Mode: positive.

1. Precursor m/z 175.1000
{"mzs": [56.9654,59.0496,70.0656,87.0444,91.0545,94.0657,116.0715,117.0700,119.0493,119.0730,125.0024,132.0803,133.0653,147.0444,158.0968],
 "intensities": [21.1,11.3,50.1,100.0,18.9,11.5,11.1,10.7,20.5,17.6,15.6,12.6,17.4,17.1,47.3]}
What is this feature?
Fragments with one fitting formula: 158.0968 C11H12N+, 117.0700 C9H9+, 94.0657 C6H8N+, 70.0656 C4H8N+. Commonly read as 70.0656 (proline immonium), though other structures fit. No formula scored well. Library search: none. Retention 41 s.

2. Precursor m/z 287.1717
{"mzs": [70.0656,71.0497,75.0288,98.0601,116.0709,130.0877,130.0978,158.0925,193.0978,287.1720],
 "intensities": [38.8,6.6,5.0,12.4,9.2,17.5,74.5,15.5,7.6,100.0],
 "label": ["C4H8N+","C4H7O+","","C5H8NO+","C5H10NO2+","","C5H12N3O+","C6H12N3O2+","C10H13N2O2+ (loss of C2H10N2O2)","C12H23N4O4+ precursor"]}
Best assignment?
Ion formula probably C12H23N4O4+. Retention 41 s.

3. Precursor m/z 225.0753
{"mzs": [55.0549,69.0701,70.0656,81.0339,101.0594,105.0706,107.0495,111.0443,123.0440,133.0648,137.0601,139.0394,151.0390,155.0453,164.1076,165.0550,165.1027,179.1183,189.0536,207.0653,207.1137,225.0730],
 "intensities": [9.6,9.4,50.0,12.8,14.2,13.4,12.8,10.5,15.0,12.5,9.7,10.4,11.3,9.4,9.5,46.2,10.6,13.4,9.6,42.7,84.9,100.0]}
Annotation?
Losses from the precursor: H2O to 207.0653, 2 H2O to 189.0536, C2H4O2 to 165.0550. Fragments with one fitting formula: 155.0453 C6H7N2O3+, 139.0394 C7H7O3+, 111.0443 C6H7O2+, 107.0495 C7H7O+, 105.0706 C8H9+, 81.0339 C5H5O+, 70.0656 C4H8N+, 69.0701 C5H9+, 55.0549 C4H7+. Commonly read as 70.0656 (proline immonium), though other structures fit. No formula scored well. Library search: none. Retention 41 s.

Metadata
Organism or sample type: Homo sapiens
Acquired on: Q Exactive
Preparation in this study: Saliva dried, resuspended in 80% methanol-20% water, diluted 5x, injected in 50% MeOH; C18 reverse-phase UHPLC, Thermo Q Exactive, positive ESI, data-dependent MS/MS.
Time: 10:00 h
Extract: 80% methanol
Material: saliva
Title: SEED - Saliva Dataset
